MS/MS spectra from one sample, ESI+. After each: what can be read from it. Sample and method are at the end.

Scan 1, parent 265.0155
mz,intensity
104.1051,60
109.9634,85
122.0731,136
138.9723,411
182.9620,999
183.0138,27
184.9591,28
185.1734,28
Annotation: Reads as inorganic or metal-containing ion. tR 0.4 min.

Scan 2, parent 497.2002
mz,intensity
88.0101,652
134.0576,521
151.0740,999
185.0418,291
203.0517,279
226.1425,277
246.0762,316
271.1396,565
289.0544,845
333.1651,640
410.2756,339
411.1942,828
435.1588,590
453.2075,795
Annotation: Precursor loses CO2 to 453.2075. tR 1.4 min.

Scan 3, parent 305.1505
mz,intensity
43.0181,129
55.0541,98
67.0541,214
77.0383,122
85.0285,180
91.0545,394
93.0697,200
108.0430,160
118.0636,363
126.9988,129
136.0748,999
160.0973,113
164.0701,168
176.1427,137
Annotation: Likely formula C16H20N2O4 ([M+H]+, ion C16H21N2O4+). A better scan would help confirm this. tR 1.5 min.
Peak assignments: 176.1427: C12H18N+ loss of C4H3NO4; 164.0701: C9H10NO2+ loss of C7H11NO2; 160.0973: C7H14NO3+ loss of C9H7NO; 136.0748: C8H10NO+ loss of C8H11NO3; 108.0430: C6H6NO+ loss of C10H15NO3; 93.0697: C7H9+; 91.0545: C7H7+; 85.0285: C4H5O2+; 77.0383: C6H5+; 67.0541: C5H7+; 55.0541: C4H7+; 43.0181: C2H3O+

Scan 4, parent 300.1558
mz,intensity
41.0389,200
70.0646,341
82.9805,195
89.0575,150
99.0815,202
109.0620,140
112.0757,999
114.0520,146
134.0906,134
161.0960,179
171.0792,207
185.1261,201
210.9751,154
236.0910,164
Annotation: Small ions: 70.0646 C4H8N+, 41.0389 C3H5+. Ranked ion formulas (unconfirmed): C13H22N3O5+, score 0.10. tR 0.7 min.

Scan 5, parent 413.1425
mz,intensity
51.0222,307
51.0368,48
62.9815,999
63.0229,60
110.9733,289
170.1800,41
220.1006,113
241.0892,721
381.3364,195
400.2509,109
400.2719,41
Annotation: Small ions: 63.0229 C5H3+, 51.0222 C4H3+. tR 0.9 min.

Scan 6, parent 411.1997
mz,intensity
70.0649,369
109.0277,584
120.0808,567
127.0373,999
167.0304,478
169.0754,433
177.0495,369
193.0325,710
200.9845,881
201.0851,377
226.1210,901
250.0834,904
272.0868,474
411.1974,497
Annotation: Small ions: 120.0808 C8H10N+, 70.0649 C4H8N+. tR 1.3 min.

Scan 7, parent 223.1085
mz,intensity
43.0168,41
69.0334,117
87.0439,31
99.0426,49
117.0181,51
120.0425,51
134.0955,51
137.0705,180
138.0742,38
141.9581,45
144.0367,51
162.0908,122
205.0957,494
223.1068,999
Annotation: Best ion formula, uncertain: C11H15N2O3+. tR 0.7 min.
Peak assignments: 223.1068: C11H15N2O3+ (precursor); 205.0957: C11H13N2O2+ loss of H2O; 162.0908: C10H12NO+ loss of CH3NO2; 137.0705: C7H9N2O+ loss of C4H6O2; 134.0955: C9H12N+ loss of C2H3NO3; 99.0426: C5H7O2+ loss of C6H8N2O; 87.0439: C4H7O2+ loss of C7H8N2O; 69.0334: C4H5O+ loss of C7H10N2O2; 43.0168: C2H3O+ loss of C9H12N2O2

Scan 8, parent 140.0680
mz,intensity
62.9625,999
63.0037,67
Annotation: Reads as inorganic or metal-containing ion. A better scan would help confirm this. tR 0.8 min.

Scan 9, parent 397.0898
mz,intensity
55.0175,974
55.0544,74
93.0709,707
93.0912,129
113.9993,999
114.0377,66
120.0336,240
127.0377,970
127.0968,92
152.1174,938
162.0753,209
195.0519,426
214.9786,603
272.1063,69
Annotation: Small ions: 55.0544 C4H7+, 55.0175 C3H3O+. tR 1.0 min.

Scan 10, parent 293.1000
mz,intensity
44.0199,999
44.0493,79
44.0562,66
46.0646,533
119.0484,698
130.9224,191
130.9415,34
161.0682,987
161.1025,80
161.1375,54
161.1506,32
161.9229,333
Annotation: Best ion formula, uncertain: C15H17O6+. A better scan would help confirm this. Some main peaks are unassigned, so the spectrum may be mixed. tR 1.2 min.

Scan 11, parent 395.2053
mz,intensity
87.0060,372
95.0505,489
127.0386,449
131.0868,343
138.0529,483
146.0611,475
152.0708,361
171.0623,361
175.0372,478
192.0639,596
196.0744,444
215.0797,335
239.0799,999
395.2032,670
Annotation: Best ion formula, uncertain: C19H32NaO7+. Another ion of the same compound would help confirm this. tR 1.5 min.

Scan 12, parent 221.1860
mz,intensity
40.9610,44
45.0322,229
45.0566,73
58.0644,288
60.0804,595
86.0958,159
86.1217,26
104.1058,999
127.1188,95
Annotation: Best ion formula, uncertain: C10H25N2O3+. tR 0.5 min.
Peak assignments: 104.1058: C5H14NO+ loss of C5H11NO2; 86.0958: C5H12N+ loss of C5H13NO3; 60.0804: C3H10N+ loss of C7H15NO3; 58.0644: C3H8N+ loss of C7H17NO3; 45.0322: C2H5O+ loss of C8H20N2O2

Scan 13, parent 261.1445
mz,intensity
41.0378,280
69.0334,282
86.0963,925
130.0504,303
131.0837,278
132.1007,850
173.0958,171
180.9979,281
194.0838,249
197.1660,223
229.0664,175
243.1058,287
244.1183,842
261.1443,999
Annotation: Tentatively gamma-Glutamylleucine, CC(C)CC(NC(=O)CCC(N)C(=O)O)C(=O)O or a related isomer (C11H20N2O5, [M+H]+). tR 0.7 min.
Peak assignments: 261.1443: C11H21N2O5+ (precursor); 244.1183: C11H18NO5+ loss of NH3; 132.1007: C6H14NO2+ loss of C5H7NO3; 130.0504: C5H8NO3+ loss of C6H13NO2; 86.0963: C5H12N+ loss of C6H9NO5; 69.0334: C4H5O+ loss of C7H16N2O4; 41.0378: C3H5+
Structure candidates for C11H20N2O5 [M+H]+, most likely first: gamma-Glutamylleucine, CC(C)CC(NC(=O)CCC(N)C(=O)O)C(=O)O, p=0.38; gamma-Glu-Ile, CCC(C)C(NC(=O)CCC(N)C(=O)O)C(=O)O, p=0.28; 2-[[(4S)-4-amino-4-carboxybutanoyl]amino]hexanoic acid, CCCCC(NC(=O)CCC(N)C(=O)O)C(=O)O, p=0.07; other, p=0.27

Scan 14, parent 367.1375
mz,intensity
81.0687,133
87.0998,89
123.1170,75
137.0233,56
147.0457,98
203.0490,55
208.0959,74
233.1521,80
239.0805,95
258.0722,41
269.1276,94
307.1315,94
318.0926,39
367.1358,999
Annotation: Best ion formula, uncertain: C16H24NaO8+. Another ion of the same compound would help confirm this. tR 1.4 min.

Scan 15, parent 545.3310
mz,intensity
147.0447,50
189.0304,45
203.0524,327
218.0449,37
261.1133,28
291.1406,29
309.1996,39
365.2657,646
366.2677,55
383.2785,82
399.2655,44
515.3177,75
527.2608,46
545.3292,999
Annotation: Best ion formula, uncertain: C26H50NaO10+. tR 1.5 min.
Peak assignments: 545.3292: C26H50NaO10+ (precursor); 515.3177: C25H48NaO9+ loss of CH2O; 365.2657: C20H38NaO4+ loss of C6H12O6; 291.1406: C11H24NaO7+; 261.1133: C15H17O4+; 203.0524: C6H12NaO6+; 147.0447: C9H7O2+

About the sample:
Source: Thapsia garganica
Preparation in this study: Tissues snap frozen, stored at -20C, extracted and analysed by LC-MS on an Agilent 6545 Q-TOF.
Title: Thapsia Chemical Defense
Tags: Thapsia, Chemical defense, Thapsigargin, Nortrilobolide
